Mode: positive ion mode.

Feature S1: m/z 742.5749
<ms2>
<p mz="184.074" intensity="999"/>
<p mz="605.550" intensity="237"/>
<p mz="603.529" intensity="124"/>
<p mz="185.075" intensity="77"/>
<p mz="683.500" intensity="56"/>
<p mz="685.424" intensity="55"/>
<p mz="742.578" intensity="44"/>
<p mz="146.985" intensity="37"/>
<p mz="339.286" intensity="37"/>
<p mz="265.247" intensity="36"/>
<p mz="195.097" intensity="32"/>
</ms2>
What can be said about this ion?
Tentatively the lipid PC O-34:3 (C42H80NO7P, [M+H]+). This scan alone may not settle the call. Estimated probability 0.67. Eluted at 785 s.
Fragment ions: 605.550 = C39H73O4+ | 683.500 = C39H72O7P+ loss of C3H9N | 742.578 = C42H81NO7P+ precursor

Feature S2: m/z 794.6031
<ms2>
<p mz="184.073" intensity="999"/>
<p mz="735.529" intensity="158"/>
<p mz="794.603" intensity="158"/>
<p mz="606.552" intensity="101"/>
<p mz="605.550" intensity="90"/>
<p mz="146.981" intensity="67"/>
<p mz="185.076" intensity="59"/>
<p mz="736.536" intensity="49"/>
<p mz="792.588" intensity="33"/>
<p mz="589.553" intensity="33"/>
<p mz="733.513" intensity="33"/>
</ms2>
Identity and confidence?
Likely the lipid PC O-38:5 (C46H84NO7P, [M+H]+). This scan alone may not settle the call. Estimated probability 0.70. Eluted at 794 s.
Fragment ions: 605.550 = C39H73O4+ | 735.529 = C43H76O7P+ loss of C3H9N | 794.603 = C46H85NO7P+ precursor

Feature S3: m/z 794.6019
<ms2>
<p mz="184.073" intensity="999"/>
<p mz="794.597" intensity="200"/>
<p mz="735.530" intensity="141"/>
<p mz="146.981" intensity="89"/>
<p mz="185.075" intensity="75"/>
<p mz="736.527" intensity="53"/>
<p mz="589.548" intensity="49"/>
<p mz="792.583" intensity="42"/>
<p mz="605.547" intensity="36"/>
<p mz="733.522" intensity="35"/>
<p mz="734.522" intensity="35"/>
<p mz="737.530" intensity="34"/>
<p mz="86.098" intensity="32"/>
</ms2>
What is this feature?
Likely formula C46H84NO7P ([M+H]+, ion C46H85NO7P+). Likely class: Glycerophospholipids. This scan alone may not settle the call. Estimated probability 0.78. Eluted at 766 s.
Fragment ions: 735.530 = C43H76O7P+ loss of C3H9N | 736.527 = C42H75NO7P+ loss of C4H10 | 794.597 = C46H85NO7P+ precursor

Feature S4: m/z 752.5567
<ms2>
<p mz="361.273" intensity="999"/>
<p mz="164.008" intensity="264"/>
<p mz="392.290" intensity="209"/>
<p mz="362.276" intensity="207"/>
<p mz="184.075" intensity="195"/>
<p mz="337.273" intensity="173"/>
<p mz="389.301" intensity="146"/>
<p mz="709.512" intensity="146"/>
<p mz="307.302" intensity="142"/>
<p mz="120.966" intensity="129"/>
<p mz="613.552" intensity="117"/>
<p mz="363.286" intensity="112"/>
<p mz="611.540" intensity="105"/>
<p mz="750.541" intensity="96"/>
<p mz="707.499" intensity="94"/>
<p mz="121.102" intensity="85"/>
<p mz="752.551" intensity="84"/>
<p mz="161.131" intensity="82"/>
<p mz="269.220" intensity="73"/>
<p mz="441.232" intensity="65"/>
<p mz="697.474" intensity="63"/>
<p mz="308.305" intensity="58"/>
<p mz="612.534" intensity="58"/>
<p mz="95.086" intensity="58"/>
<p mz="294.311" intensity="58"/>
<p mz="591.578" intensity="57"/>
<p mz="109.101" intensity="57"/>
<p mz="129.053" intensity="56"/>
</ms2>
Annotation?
Best ion formula, uncertain: C43H79NO7P+. Likely class: Glycerophospholipids. Estimated probability 0.89. Eluted at 790 s.
Fragment ions: 95.086 = C7H11+ | 109.101 = C8H13+ | 337.273 = C21H37O3+ | 361.273 = C23H37O3+ | 392.290 = C20H43NO4P+ | 611.540 = C41H71O3+ | 612.534 = C40H70NO3+ | 613.552 = C41H73O3+ | 707.499 = C41H72O7P+ loss of C2H7N | 752.551 = C43H79NO7P+ precursor

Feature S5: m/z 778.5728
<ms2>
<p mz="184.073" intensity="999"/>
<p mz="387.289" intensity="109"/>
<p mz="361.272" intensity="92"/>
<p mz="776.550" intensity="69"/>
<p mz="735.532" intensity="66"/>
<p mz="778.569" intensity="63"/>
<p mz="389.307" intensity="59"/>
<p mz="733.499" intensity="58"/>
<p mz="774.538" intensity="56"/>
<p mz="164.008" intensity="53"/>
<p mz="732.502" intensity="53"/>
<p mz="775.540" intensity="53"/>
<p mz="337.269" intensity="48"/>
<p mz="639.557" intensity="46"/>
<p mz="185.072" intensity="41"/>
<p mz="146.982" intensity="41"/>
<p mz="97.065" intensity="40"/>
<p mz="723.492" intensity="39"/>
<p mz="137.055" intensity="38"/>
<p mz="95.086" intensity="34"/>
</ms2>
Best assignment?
Best ion formula, uncertain: C45H81NO7P+. Eluted at 781 s.
Fragment ions: 361.272 = C23H37O3+ | 387.289 = C25H39O3+ | 735.532 = C43H76O7P+ loss of C2H5N | 778.569 = C45H81NO7P+ precursor

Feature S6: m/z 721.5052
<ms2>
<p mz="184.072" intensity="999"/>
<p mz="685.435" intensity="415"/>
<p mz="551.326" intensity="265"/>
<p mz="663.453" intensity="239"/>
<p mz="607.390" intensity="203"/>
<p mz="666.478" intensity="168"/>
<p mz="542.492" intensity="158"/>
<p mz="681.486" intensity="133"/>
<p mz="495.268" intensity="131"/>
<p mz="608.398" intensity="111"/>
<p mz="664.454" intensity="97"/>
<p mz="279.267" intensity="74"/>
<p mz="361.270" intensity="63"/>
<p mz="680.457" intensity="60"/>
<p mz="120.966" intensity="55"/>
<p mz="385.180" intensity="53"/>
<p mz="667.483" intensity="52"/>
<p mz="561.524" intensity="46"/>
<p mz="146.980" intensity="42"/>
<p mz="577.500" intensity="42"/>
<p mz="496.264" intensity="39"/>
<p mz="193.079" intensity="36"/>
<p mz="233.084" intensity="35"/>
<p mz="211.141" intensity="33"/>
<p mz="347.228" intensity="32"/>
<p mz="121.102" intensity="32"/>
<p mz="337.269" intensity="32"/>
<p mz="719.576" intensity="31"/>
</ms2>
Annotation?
Best ion formula, uncertain: C44H70N2O4P+. Another ion of the same compound would help confirm this. Estimated probability 0.71. Eluted at 784 s.
Fragment ions: 551.326 = C34H48O4P+ | 607.390 = C38H56O4P+ | 663.453 = C42H64O4P+ loss of C2H6N2 | 681.486 = C42H68NO4P+•

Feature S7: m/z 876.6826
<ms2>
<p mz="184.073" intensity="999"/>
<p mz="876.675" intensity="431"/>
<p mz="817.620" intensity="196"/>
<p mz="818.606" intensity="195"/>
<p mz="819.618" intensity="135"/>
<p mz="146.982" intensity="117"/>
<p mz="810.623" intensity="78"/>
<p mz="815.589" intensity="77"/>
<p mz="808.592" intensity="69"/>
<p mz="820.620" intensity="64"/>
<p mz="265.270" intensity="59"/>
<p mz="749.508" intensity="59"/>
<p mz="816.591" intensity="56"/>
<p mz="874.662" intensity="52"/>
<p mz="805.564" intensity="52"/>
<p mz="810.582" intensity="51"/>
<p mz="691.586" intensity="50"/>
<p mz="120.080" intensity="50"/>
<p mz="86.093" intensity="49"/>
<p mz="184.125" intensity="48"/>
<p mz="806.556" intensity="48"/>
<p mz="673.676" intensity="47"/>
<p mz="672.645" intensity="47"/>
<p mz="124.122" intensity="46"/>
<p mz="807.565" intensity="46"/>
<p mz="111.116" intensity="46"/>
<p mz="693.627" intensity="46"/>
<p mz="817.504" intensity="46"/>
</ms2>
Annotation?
Likely formula C52H94NO7P ([M+H]+, ion C52H95NO7P+). Estimated probability 0.74. Eluted at 771 s.
Fragment ions: 111.116 = C8H15+ | 120.080 = C8H10N+ | 693.627 = C44H86O3P+ | 818.606 = C48H85NO7P+ loss of C4H10 | 876.675 = C52H95NO7P+ precursor

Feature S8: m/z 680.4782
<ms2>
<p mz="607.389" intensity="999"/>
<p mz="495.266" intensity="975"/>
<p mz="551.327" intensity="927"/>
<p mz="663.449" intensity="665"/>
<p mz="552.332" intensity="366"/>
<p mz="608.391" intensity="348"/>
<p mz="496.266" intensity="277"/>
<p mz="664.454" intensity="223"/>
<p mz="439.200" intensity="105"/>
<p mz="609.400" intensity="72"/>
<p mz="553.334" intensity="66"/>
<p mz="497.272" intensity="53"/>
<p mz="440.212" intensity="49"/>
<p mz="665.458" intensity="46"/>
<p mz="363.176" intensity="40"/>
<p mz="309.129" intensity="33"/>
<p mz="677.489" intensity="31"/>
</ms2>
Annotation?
Tentatively Tris(2,4-di-tert-butylphenyl)phosphate, CC(C)(C)c1ccc(OP(=O)(Oc2ccc(C(C)(C)C)cc2C(C)(C)C)Oc2ccc(C(C)(C)C)cc2C(C)(C)C)c(C(C)(C)C)c1 (C42H63O4P, [M+NH4]+). Likely class: Organic phosphoric acids and derivatives. Estimated probability 0.63. Eluted at 782 s.
Fragment ions: 495.266 = C30H40O4P+ | 551.327 = C34H48O4P+ | 607.389 = C38H56O4P+ loss of C4H11N
Chance of each structure for C42H63O4P [M+NH4]+: Tris(2,4-di-tert-butylphenyl)phosphate, CC(C)(C)c1ccc(OP(=O)(Oc2ccc(C(C)(C)C)cc2C(C)(C)C)Oc2ccc(C(C)(C)C)cc2C(C)(C)C)c(C(C)(C)C)c1: 0.63 | not listed: 0.37

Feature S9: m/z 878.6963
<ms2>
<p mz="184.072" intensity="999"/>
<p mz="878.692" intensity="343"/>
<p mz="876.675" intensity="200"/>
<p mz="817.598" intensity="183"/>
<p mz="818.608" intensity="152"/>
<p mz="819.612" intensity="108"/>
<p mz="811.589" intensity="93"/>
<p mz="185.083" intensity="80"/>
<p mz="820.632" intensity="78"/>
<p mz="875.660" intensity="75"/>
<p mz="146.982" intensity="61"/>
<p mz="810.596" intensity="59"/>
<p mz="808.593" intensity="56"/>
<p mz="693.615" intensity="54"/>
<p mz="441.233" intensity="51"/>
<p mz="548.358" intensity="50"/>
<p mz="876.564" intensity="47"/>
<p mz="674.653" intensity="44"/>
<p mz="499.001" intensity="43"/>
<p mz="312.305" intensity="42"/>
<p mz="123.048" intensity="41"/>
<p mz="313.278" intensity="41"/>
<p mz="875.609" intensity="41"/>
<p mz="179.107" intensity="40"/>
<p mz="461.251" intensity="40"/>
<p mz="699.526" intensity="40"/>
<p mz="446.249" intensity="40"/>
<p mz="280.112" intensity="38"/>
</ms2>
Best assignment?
Best ion formula, uncertain: C52H97NO7P+. Likely class: Glycerophospholipids. Estimated probability 0.74. Eluted at 768 s.
Fragment ions: 179.107 = C11H15O2+ | 878.692 = C52H97NO7P+ precursor

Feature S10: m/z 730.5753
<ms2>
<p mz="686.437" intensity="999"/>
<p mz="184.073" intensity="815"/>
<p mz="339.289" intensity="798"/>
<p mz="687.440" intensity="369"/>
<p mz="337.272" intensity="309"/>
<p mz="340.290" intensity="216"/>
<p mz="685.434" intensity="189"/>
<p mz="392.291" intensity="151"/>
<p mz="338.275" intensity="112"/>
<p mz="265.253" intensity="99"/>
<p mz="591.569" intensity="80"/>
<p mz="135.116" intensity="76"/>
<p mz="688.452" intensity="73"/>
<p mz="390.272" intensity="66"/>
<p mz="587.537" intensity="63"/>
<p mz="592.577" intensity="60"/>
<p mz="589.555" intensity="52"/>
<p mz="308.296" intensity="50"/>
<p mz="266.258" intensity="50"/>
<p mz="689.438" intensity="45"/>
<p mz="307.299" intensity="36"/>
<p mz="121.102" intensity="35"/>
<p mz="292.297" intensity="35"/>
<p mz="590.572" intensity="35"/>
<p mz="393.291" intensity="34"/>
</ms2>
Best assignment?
Ion formula C41H81NO7P+; adduct and structure open. Likely class: Glycerophospholipids. Estimated probability 1.00. Eluted at 789 s.
Fragment ions: 135.116 = C10H15+ | 337.272 = C21H37O3+ | 339.289 = C21H39O3+ | 392.291 = C20H43NO4P+ | 589.555 = C39H73O3+ | 591.569 = C39H75O3+

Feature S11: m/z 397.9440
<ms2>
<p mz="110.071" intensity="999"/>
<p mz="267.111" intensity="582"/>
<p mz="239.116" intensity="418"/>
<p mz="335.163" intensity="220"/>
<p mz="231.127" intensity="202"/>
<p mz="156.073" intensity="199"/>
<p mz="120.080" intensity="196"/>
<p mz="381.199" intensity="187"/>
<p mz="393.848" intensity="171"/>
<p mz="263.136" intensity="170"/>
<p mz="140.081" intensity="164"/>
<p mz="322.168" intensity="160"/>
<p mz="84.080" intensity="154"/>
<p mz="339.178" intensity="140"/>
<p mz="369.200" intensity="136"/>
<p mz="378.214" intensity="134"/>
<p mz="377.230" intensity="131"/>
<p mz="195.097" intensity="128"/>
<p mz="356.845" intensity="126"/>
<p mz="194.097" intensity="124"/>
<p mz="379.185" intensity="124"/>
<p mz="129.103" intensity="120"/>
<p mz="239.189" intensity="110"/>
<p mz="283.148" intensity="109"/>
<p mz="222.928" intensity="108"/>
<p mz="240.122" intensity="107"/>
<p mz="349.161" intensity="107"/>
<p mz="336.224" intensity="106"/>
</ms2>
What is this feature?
Small ions: 110.071 C5H8N3+, 84.080 C5H10N+. Possible markers: 110.071 (histidine immonium), 84.080 (lysine or pipecolate immonium). No formula scored well. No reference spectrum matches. Eluted at 819 s.

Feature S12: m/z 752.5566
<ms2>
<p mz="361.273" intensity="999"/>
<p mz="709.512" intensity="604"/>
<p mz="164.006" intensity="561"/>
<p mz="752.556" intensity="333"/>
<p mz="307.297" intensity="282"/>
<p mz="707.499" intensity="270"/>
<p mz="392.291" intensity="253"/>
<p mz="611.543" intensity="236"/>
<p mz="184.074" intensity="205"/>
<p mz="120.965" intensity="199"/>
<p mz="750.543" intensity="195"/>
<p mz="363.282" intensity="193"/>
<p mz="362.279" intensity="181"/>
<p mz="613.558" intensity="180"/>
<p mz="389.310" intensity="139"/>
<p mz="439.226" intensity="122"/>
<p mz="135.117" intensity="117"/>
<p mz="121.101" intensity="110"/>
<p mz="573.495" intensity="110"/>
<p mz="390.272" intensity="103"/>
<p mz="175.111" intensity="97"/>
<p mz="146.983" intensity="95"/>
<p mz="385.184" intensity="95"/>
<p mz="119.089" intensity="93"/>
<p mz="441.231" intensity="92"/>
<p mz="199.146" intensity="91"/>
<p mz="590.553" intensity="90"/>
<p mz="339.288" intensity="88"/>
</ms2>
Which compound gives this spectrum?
Best ion formula, uncertain: C43H79NO7P+. Eluted at 777 s.

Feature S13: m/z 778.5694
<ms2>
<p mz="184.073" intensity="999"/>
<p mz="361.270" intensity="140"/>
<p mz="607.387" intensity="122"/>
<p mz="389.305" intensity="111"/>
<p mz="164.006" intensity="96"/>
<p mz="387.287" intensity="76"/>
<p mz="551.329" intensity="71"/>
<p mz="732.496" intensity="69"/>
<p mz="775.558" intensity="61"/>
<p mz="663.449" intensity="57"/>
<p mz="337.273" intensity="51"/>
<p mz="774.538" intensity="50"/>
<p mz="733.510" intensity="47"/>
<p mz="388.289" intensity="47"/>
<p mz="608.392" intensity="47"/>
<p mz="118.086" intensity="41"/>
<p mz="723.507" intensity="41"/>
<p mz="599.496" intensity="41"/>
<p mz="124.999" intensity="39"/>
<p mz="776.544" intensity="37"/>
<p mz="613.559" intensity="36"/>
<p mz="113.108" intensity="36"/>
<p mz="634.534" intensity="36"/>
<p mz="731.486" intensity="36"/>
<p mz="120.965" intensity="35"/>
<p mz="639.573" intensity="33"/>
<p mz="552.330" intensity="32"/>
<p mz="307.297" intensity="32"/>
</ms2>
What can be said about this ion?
Likely formula C45H80NO7P ([M+H]+, ion C45H81NO7P+). Likely class: Glycerophospholipids. This scan alone may not settle the call. Estimated probability 0.88. Eluted at 787 s.
Fragment ions: 118.086 = C5H12NO2+ | 337.273 = C21H37O3+

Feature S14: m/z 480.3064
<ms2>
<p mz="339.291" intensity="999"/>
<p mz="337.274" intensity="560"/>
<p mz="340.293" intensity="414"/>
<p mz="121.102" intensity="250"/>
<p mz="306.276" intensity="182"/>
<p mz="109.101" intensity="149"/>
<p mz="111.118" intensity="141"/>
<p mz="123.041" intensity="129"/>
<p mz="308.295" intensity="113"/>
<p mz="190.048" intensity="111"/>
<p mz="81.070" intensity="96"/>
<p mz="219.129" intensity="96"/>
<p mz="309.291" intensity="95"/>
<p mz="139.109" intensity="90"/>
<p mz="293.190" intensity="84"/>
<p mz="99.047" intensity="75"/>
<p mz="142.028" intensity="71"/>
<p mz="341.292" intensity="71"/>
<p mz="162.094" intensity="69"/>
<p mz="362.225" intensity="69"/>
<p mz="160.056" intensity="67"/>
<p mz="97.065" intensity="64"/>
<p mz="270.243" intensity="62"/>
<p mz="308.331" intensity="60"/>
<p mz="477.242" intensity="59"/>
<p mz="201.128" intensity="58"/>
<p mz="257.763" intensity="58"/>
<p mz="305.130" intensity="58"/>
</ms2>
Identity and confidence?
Best ion formula, uncertain: C23H47NO7P+. Eluted at 789 s.

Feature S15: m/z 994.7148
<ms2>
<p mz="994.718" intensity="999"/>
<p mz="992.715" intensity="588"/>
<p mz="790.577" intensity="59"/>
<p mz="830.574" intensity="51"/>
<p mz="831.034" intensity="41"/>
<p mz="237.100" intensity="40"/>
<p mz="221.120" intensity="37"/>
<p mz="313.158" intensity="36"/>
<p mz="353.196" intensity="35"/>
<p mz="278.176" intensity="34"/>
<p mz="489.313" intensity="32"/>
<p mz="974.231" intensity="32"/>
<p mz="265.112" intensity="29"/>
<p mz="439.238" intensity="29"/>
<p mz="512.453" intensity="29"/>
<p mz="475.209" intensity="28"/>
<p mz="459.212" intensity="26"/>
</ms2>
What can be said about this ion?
Ion formula C54H101NNaO13+; adduct and structure open. Another ion of the same compound would help confirm this. Eluted at 769 s.

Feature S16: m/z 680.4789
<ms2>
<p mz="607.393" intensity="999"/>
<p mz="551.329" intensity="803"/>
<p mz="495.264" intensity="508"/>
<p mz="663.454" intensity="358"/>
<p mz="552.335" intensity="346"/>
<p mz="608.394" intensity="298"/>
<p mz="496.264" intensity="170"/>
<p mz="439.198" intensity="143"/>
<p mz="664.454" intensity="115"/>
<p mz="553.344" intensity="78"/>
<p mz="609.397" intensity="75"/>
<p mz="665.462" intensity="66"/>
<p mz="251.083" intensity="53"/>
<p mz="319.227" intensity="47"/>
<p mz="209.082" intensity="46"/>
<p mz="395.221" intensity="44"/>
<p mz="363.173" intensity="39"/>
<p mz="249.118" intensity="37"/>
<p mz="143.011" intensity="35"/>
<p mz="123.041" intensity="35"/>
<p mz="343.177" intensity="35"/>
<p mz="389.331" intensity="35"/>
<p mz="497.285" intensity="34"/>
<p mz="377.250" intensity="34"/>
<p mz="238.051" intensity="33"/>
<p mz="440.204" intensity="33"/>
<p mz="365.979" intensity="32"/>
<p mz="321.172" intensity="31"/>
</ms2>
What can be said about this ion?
Best ion formula, uncertain: C42H67NO4P+. Eluted at 781 s.

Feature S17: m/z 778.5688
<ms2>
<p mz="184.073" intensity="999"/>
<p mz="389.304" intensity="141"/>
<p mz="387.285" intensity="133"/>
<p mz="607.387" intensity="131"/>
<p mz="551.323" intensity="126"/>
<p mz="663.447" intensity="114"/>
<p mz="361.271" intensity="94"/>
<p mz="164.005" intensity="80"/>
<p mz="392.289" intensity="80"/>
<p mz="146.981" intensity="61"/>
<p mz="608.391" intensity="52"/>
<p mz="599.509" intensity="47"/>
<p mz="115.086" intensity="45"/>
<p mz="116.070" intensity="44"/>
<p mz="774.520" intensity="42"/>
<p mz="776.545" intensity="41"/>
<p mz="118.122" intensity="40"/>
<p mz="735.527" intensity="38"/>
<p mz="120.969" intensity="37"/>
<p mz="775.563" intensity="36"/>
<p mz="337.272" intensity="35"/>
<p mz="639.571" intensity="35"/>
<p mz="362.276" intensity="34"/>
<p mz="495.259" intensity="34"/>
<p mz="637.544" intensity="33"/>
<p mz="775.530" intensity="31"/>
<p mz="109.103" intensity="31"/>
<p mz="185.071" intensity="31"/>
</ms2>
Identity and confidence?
Best ion formula, uncertain: C43H82NNaO7P+. Another ion of the same compound would help confirm this. Estimated probability 0.70. Eluted at 787 s.
Fragment ions: 116.070 = C5H10NO2+ | 118.122 = C6H16NO+ | 146.981 = C2H5NaO4P+ | 361.271 = C21H38NaO3+ | 387.285 = C23H40NaO3+ | 389.304 = C25H41O3+

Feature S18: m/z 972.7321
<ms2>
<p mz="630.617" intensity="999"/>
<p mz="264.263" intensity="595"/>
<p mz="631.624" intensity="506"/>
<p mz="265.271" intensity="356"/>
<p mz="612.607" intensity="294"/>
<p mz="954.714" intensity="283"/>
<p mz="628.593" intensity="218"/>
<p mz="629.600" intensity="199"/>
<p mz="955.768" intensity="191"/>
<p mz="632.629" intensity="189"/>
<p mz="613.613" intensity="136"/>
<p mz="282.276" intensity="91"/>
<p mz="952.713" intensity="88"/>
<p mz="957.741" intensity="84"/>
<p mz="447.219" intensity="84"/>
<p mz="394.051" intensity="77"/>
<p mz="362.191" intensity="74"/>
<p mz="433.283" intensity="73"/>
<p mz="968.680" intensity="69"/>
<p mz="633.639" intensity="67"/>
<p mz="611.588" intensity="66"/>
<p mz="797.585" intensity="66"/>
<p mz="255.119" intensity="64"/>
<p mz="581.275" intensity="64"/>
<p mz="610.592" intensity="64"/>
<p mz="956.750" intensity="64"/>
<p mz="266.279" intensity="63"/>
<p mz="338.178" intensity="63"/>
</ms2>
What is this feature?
Likely formula C54H101NO13 ([M+H]+, ion C54H102NO13+). Eluted at 777 s.

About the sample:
Sample origin: Homo sapiens
Mass spectrometer: maXis
Study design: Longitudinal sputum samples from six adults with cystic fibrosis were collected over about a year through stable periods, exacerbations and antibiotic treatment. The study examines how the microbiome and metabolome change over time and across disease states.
Material: sputum
Extract: ethyl acetate and methanol
Method: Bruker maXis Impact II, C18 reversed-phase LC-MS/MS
Clinical group: cystic fibrosis
Data set: Longitudinal CF Sputum Samples
